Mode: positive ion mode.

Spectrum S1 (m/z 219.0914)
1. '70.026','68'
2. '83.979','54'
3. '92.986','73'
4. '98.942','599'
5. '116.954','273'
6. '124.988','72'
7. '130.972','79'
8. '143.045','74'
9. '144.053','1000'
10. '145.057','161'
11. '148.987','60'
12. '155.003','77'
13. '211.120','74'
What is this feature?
Likely inorganic or metal-containing ion. A better scan would help confirm this. RT 1.6 min.

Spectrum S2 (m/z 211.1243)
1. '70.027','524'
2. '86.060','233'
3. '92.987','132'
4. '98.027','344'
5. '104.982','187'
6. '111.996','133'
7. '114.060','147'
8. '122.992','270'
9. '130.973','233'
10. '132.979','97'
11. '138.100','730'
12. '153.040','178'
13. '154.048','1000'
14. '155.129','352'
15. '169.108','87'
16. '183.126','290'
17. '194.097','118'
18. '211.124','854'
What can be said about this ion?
Precursor loses NH3 to 194.097. RT 1.8 min.

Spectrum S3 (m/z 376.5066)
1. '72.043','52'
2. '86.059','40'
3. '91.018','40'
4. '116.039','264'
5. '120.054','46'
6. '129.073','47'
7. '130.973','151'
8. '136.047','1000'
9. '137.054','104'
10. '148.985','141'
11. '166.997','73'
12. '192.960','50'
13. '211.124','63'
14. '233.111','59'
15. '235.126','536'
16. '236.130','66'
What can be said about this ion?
Likely inorganic or metal-containing ion. A better scan would help confirm this. RT 2.1 min.

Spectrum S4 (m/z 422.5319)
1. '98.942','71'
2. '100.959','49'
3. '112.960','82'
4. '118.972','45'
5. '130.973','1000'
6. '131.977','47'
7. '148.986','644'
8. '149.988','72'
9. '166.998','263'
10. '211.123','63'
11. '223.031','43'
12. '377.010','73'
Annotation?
Likely inorganic or metal-containing ion. RT 2.1 min.

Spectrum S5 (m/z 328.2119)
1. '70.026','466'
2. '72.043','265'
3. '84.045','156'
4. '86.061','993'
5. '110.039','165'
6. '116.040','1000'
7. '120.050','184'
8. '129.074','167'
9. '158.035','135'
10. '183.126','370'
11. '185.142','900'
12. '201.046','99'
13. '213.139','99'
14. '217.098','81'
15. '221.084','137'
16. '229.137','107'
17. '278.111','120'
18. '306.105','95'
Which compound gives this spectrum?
No annotation. RT 2.4 min.

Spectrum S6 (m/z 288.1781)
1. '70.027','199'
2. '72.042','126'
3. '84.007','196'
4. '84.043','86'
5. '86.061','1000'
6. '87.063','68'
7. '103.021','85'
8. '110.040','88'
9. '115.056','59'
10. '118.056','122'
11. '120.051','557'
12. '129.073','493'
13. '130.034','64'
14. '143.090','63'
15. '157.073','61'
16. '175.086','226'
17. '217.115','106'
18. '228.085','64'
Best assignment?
Reads as magnesium adduct ion (MgC11H26N3O4+). RT 2.4 min.

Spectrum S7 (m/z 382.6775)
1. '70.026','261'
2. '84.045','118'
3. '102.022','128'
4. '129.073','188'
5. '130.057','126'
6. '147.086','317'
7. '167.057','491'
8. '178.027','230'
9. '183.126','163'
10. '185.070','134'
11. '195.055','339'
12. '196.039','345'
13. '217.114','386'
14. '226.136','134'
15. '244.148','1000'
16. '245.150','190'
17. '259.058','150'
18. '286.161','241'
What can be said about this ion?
By mass alone: 84.045 C4H6NO+. RT 2.4 min.

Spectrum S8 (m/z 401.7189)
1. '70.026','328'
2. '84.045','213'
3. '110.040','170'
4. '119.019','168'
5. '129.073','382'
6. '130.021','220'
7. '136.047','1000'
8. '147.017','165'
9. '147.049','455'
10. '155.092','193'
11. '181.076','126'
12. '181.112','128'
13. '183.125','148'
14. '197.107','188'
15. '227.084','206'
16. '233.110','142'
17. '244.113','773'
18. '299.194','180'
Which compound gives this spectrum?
By mass alone: 84.045 C4H6NO+. Often a marker: 84.045 (glutamate or glutamine fragment); isomers are possible. RT 2.4 min.

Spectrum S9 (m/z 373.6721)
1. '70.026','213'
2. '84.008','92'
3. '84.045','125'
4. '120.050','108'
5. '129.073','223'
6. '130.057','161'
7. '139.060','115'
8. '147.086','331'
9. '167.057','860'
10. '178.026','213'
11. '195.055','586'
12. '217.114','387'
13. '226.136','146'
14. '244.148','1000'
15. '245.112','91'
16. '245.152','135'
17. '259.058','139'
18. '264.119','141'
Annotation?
By mass alone: 84.045 C4H6NO+, 84.008 C3H2NO2+. RT 2.7 min.

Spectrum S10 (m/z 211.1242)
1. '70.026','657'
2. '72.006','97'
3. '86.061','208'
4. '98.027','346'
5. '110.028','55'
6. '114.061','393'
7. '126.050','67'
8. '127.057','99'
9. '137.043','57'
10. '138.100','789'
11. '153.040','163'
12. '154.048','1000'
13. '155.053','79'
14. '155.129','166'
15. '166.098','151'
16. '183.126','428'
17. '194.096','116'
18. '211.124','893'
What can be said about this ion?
Precursor loses NH3 to 194.096. RT 2.7 min.

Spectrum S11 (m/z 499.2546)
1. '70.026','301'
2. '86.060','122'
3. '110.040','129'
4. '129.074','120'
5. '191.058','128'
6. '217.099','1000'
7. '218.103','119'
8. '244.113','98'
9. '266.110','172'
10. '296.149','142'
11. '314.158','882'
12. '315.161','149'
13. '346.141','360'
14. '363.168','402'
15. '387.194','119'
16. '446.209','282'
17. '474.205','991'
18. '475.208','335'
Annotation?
By mass alone: 86.060 C4H8NO+. RT 2.7 min.

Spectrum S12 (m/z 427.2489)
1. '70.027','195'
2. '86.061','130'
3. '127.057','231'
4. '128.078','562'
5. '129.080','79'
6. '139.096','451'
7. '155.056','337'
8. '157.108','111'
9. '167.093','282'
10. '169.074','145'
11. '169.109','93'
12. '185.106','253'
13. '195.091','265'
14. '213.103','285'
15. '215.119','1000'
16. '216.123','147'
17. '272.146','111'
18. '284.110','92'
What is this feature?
By mass alone: 169.109 C7H13N4O+, 157.108 C6H13N4O+. RT 2.8 min.

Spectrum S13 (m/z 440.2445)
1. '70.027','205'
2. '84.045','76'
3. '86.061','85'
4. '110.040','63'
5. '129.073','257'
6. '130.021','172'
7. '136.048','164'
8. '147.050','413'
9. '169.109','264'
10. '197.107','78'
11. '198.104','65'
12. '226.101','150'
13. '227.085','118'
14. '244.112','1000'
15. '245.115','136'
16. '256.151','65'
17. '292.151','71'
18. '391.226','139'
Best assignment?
By mass alone: 86.061 C4H8NO+, 84.045 C4H6NO+. RT 2.8 min.

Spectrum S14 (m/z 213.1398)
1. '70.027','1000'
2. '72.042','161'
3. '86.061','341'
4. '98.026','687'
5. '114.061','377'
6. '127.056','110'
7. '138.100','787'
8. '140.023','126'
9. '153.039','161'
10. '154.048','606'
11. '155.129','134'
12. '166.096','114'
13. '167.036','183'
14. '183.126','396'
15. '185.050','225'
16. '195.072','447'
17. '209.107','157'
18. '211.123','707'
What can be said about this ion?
Unassigned. RT 2.8 min.

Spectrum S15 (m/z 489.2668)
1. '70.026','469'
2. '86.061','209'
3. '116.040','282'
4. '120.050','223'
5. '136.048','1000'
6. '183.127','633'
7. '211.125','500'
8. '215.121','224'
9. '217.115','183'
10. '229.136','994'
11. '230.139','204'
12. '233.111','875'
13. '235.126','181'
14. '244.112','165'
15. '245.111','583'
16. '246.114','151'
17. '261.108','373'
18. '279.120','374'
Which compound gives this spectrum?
Not annotated. RT 2.9 min.

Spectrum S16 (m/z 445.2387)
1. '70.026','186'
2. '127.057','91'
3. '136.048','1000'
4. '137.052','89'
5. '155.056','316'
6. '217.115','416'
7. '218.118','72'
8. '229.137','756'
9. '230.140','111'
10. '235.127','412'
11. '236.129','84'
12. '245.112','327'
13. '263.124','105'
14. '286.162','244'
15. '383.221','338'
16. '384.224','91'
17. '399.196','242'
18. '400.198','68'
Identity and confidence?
Reads as magnesium adduct ion (MgC17H38N2O8Na+). RT 3.4 min.

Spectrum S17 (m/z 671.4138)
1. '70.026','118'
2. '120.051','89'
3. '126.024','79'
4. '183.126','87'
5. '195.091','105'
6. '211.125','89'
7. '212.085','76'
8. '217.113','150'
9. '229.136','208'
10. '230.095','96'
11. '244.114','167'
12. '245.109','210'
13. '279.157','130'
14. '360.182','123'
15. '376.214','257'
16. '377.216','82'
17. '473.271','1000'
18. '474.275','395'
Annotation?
Ion formula probably C35H55N6O7+. The call may need more than this one scan. RT 3.5 min.
Peak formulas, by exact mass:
473.271 C20H37N6O7+ loss of C15H18
376.214 C22H26N5O+
279.157 C12H19N6O2+
245.109 C5H17N4O7+
244.114 C6H18N3O7+
195.091 C13H11N2+

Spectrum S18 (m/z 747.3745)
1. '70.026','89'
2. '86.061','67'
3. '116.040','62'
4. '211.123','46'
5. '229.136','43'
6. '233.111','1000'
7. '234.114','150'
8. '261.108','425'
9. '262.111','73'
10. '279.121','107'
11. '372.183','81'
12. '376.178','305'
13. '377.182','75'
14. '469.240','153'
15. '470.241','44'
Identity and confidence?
Formula candidates: C35H59N2O13S+ 0.10. RT 3.5 min.

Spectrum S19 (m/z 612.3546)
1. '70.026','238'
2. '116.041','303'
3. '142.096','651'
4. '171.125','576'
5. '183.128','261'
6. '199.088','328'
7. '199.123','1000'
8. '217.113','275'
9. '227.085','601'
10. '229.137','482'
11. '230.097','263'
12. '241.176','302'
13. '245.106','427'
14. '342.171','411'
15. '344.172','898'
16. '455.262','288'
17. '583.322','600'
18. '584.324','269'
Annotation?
Not annotated. RT 3.6 min.

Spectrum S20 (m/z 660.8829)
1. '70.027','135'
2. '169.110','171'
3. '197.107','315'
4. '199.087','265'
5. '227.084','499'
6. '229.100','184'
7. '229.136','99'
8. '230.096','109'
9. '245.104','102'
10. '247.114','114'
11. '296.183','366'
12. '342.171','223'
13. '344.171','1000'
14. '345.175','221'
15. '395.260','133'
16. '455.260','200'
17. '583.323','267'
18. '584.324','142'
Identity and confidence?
No confident match or formula. RT 3.6 min.

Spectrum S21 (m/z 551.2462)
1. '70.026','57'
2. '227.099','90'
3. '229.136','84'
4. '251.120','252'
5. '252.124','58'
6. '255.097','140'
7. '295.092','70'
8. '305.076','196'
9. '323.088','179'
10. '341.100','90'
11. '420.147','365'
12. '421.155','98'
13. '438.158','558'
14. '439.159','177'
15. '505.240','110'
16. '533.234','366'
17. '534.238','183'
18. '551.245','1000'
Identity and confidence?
Precursor loses H2O to 533.234, CH2O2 to 505.240. RT 3.7 min.

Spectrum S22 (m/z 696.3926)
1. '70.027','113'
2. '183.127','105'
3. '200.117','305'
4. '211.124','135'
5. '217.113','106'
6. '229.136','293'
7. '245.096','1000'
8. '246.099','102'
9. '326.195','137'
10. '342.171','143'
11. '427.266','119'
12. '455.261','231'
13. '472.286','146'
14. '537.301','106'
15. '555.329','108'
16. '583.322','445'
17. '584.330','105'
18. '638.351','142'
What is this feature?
Not annotated. RT 3.7 min.

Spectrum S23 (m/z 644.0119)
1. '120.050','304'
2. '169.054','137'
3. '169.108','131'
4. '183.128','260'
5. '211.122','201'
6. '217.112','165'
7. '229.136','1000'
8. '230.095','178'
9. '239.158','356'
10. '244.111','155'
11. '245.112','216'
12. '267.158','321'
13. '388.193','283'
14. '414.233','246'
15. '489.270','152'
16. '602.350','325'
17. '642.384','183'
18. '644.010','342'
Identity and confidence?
By mass alone: 169.108 C7H13N4O+. RT 3.7 min.

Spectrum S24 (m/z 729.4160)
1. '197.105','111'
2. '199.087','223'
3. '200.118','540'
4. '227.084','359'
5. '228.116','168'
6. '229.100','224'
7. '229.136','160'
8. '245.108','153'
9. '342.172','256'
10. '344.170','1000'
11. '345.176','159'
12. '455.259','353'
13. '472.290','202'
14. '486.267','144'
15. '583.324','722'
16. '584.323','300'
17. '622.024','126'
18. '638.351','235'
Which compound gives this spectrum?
Precursor loses C3H9NO2 to 638.351. RT 3.7 min.

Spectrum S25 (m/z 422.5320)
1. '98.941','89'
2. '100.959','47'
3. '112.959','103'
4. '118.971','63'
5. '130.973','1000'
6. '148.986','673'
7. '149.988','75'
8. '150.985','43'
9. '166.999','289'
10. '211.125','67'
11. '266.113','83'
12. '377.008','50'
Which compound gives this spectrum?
Likely inorganic or metal-containing ion. RT 3.8 min.

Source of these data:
Sample origin: Micrococcus sp.
Mass spectrometer: impact HD
Setting: human skin isolate
Material: culture extract of skin isolate
Extract: SPE HLB, 100% MeOH elution
Medium: TSB
Title: Human Skin Microbiome Isolates
Tags: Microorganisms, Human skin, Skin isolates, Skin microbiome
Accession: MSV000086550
